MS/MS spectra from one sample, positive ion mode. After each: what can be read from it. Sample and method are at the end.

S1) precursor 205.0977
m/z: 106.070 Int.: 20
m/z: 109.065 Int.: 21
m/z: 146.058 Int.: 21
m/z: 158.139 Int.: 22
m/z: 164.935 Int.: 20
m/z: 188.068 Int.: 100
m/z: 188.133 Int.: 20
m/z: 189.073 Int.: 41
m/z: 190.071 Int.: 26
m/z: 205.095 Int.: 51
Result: Tentative composition C11H13N2O2+. Much of the strong signal is not assigned to this ion. RT = 50 s

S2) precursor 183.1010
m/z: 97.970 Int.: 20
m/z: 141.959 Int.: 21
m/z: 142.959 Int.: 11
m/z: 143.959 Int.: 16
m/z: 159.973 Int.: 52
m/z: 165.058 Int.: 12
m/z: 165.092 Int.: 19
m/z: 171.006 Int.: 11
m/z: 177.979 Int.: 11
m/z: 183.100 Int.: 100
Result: Tentative composition C10H15O3+. This scan alone may not settle the call. Much of the strong signal is not assigned to this ion. RT = 52 s

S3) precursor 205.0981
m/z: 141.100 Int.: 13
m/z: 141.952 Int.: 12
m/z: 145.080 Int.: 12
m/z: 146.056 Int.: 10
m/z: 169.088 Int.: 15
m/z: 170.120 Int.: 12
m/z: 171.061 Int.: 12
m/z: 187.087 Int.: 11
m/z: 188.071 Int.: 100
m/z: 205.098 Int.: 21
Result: Tentative composition C11H13N2O2+. Estimated probability 0.87. RT = 71 s.
Annotated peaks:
  205.098: precursor
  188.071: C11H10NO2+
  187.087: C11H11N2O+

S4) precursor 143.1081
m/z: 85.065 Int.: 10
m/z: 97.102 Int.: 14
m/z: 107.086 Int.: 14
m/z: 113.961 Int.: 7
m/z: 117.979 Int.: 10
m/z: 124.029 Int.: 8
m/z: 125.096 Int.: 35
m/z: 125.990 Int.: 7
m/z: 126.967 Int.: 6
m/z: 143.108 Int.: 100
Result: Composition C8H15O2+; not identified further. RT = 99 s

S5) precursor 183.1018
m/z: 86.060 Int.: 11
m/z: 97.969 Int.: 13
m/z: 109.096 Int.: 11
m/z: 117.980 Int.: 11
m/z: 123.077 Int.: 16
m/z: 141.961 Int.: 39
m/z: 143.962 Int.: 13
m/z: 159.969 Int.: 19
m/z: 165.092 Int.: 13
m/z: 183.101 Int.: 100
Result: Tentative composition C10H15O3+. Much of the strong signal is not assigned to this ion. RT = 116 s

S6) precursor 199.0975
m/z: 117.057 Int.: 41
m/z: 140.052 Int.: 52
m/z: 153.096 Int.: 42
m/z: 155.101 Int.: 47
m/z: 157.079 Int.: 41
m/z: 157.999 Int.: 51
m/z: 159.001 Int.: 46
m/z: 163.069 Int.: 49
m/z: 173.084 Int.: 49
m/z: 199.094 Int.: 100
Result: Tentative composition C10H15O4+. This scan alone may not settle the call. Much of the strong signal is not assigned to this ion. RT = 117 s

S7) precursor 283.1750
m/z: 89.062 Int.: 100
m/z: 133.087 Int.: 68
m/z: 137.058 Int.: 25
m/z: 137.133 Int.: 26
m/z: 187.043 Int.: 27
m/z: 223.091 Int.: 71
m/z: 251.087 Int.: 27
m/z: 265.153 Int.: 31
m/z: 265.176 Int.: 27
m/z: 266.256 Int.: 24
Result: Tentative composition C12H27O7+. May be an in-source fragment. Much of the strong signal is not assigned to this ion. RT = 130 s

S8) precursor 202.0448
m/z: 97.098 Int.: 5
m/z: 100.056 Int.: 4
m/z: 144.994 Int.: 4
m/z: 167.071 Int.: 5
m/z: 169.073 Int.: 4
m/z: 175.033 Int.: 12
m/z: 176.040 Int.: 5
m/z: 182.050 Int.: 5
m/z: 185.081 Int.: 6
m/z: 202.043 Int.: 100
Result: [M+H]+ of C10H7N3S; best candidate, uncertain: Thiabendazole, c1ccc2[nH]c(-c3cscn3)nc2c1. RT = 131 s

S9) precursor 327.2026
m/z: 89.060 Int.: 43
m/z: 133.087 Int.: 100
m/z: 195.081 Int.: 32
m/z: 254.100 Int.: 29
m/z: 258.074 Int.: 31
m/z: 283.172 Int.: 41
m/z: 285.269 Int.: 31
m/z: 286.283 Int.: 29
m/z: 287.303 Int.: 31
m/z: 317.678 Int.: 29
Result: [M+H]+ of C14H30O8; best candidate, uncertain: heptaethylene glycol, OCCOCCOCCOCCOCCOCCOCCO. Much of the strong signal is not assigned to this ion. RT = 134 s

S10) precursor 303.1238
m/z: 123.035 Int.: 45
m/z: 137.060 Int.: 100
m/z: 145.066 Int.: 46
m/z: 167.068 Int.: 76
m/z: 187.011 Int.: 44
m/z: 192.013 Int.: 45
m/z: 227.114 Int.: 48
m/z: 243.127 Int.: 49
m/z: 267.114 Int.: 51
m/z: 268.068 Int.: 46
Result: Tentative composition C17H19O5+. This scan alone may not settle the call. Much of the strong signal is not assigned to this ion. RT = 141 s

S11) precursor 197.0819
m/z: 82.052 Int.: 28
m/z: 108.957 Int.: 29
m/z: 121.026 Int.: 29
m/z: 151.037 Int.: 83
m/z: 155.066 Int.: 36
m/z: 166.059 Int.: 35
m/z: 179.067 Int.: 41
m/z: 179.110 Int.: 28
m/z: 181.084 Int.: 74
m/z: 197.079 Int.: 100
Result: Tentative composition C10H13O4+. Much of the strong signal is not assigned to this ion. RT = 143 s

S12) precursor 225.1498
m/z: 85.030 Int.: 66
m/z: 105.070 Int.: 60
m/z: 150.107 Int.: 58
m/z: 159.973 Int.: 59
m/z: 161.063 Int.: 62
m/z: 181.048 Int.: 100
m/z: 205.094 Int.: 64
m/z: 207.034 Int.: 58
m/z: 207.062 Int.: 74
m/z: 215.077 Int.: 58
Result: Tentative composition C13H21O3+. This scan alone may not settle the call. Much of the strong signal is not assigned to this ion. RT = 146 s

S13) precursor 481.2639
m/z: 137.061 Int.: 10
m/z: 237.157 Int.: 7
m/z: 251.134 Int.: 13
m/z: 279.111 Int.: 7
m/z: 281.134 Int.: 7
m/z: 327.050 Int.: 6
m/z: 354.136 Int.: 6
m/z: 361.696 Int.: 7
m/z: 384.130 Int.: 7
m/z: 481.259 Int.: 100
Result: Tentative composition C20H42NaO11+. Another ion of the same compound would help confirm this. RT = 147 s

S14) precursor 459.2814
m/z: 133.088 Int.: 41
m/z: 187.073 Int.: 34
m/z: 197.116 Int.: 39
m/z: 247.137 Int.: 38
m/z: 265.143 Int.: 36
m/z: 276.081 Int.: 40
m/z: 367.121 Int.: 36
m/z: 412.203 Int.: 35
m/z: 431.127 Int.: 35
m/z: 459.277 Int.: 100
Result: Tentative composition C20H43O11+. This scan alone may not settle the call. Much of the strong signal is not assigned to this ion. RT = 149 s

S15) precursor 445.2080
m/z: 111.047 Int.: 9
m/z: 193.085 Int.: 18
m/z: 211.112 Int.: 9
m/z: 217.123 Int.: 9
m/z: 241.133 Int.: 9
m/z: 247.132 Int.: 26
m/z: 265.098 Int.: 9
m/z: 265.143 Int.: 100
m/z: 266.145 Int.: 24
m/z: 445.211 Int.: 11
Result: [M+H]+ of C21H32O10; a weak lead is dihydrophaseic acid 4-O-glucoside, CC(C=CC1(O)C2(C)COC1(C)CC(OC1OC(CO)C(O)C(O)C1O)C2)=CC(=O)O or something close to it. Estimated probability 0.57. RT = 150 s.
Possible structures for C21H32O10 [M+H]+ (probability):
  dihydrophaseic acid 4-O-glucoside, CC(C=CC1(O)C2(C)COC1(C)CC(OC1OC(CO)C(O)C(O)C1O)C2)=CC(=O)O (0.43)
  something else (0.57)
Annotated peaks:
  445.211: precursor
  265.143: C15H21O4+
  247.132: C15H19O3+
  217.123: C14H17O2+
  211.112: C15H15O+
  193.085: C11H13O3+

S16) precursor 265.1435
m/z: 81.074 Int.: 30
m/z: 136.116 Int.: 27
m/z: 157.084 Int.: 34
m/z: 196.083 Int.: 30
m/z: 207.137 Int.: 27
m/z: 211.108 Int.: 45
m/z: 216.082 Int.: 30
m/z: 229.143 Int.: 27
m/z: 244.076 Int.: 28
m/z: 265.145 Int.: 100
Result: Tentative composition C15H21O4+. This scan alone may not settle the call. Much of the strong signal is not assigned to this ion. RT = 150 s

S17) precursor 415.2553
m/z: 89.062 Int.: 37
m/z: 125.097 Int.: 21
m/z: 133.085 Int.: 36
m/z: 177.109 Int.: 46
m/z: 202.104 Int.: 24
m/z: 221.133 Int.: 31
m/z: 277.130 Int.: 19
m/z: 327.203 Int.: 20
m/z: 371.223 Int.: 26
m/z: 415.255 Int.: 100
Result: Composition C18H39O10+; not identified further. This scan alone may not settle the call. Much of the strong signal is not assigned to this ion. RT = 153 s

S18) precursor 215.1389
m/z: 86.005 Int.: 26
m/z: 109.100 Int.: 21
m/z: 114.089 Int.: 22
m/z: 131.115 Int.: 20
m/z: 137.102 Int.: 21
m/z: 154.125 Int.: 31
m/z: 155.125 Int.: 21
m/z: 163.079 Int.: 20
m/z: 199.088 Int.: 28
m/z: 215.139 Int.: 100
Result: Composition C10H19N2O3+; not identified further. This scan alone may not settle the call. Much of the strong signal is not assigned to this ion. RT = 156 s

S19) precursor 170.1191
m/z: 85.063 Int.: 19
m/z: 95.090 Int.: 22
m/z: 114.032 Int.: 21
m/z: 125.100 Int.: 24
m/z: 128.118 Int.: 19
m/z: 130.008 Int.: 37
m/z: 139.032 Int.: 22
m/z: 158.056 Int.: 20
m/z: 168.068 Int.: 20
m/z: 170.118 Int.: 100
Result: Tentative composition C9H16NO2+. Much of the strong signal is not assigned to this ion. RT = 158 s

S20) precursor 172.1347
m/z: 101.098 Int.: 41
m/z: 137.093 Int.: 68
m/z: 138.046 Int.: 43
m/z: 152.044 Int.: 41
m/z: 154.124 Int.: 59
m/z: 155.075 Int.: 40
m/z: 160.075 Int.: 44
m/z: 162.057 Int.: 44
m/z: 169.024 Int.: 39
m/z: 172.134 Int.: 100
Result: Tentative composition C9H18NO2+. Much of the strong signal is not assigned to this ion. RT = 161 s

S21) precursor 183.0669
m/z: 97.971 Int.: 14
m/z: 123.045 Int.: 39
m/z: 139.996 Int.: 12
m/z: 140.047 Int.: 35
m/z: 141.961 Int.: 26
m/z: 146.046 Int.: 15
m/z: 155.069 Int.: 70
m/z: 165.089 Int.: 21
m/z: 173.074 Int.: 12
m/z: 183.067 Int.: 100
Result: Likely formula C9H10O4 ([M+H]+, ion C9H11O4+). RT = 163 s

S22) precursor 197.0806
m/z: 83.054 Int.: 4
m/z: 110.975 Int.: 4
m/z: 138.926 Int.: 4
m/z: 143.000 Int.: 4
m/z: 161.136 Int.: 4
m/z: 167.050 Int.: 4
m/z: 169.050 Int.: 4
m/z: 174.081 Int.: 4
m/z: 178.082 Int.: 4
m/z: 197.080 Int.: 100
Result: Tentative composition C10H13O4+. This scan alone may not settle the call. RT = 164 s

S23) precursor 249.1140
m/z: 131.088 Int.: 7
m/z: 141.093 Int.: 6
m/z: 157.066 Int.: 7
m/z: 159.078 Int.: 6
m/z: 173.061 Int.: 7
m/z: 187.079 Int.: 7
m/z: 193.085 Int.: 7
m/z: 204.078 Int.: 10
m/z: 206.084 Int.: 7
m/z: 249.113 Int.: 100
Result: Tentative composition C14H17O4+. RT = 165 s

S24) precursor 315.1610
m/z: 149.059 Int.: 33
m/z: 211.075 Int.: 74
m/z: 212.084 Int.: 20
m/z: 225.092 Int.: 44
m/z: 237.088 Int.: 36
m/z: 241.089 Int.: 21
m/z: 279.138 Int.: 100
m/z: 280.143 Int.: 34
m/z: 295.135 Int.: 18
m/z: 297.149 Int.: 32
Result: Tentative composition C19H23O4+. Estimated probability 0.81. RT = 168 s.
Annotated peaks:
  297.149: C19H21O3+
  279.138: C19H19O2+
  237.088: C16H13O2+
  225.092: C15H13O2+
  211.075: C14H11O2+
  149.059: C9H9O2+

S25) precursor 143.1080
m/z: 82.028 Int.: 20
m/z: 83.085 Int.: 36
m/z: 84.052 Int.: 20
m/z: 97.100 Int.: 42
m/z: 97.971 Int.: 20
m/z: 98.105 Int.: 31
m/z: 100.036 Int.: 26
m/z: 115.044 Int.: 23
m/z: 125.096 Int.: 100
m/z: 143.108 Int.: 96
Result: Composition C8H15O2+; not identified further. RT = 168 s

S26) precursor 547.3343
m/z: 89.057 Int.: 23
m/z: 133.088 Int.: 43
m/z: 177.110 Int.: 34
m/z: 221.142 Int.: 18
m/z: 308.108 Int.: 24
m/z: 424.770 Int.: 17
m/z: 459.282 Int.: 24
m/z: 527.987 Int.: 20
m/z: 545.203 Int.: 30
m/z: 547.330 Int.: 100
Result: Tentative composition C24H51O13+. This scan alone may not settle the call. Much of the strong signal is not assigned to this ion. RT = 170 s

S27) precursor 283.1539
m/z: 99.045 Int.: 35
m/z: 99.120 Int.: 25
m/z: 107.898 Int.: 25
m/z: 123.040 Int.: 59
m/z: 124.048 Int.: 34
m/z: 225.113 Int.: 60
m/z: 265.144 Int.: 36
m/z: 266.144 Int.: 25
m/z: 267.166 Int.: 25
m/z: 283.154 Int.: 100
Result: Tentative composition C15H23O5+. Much of the strong signal is not assigned to this ion. RT = 172 s

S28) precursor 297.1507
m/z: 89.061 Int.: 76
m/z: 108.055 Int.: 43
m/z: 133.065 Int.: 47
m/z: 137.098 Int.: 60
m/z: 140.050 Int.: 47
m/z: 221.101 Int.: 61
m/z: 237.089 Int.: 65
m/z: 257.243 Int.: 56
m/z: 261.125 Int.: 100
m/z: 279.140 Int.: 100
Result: Tentative composition C19H21O3+. Much of the strong signal is not assigned to this ion. RT = 174 s

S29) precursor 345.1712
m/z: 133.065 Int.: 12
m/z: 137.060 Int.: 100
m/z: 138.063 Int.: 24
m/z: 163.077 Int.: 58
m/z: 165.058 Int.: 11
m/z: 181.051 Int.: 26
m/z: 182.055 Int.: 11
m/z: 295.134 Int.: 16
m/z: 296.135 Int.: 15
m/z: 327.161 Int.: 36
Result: [M+H-H2O]+ of C20H26O6; best candidate, uncertain: Secoisolariciresinol, COc1cc(CC(CO)C(CO)Cc2ccc(O)c(OC)c2)ccc1O. Likely class: Dibenzylbutane lignans. Estimated probability 0.55. RT = 181 s.
Possible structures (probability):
  Secoisolariciresinol, COc1cc(CC(CO)C(CO)Cc2ccc(O)c(OC)c2)ccc1O as [M+H-H2O]+ (0.55)
  3,4-Divanillyltetrahydrofuran, COc1cc(CC2COCC2Cc2ccc(O)c(OC)c2)ccc1O as [M+H]+ (0.20)
  something else (0.25)
Annotated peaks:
  327.161: C20H23O4+
  295.134: C19H19O3+
  181.051: C9H9O4+
  163.077: C10H11O2+
  137.060: C8H9O2+
  133.065: C9H9O+

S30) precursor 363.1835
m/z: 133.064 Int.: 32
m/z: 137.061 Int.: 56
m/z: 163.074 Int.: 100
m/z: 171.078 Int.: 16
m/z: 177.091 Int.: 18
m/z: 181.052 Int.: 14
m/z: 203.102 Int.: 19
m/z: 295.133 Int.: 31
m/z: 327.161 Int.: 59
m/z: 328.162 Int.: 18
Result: [M+H]+ of C20H26O6; a weak lead is Secoisolariciresinol, COc1cc(CC(CO)C(CO)Cc2ccc(O)c(OC)c2)ccc1O or something close to it. Estimated probability 0.52. RT = 181 s.
Possible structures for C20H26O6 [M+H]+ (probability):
  Secoisolariciresinol, COc1cc(CC(CO)C(CO)Cc2ccc(O)c(OC)c2)ccc1O (0.32)
  COc1cc(CC(CO)C(CO)Cc2ccc(O)c(CO)c2)ccc1O (0.08)
  Tetrahydrodehydrodiconiferyl alcohol, COc1cc(CC(CO)c2cc(CCCO)cc(OC)c2O)ccc1O (0.07)
  something else (0.53)
Annotated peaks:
  327.161: C20H23O4+
  295.133: C19H19O3+
  177.091: C11H13O2+
  171.078: C12H11O+
  163.074: C10H11O2+
  137.061: C8H9O2+
  133.064: C9H9O+

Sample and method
Sample origin: Homo sapiens
MS platform: maXis
Time: 4 months after first collection (Time2)
Extract: ethanol-water (1:1)
Method: maXis Impact, ESI positive
Material: phone surface swab
Project: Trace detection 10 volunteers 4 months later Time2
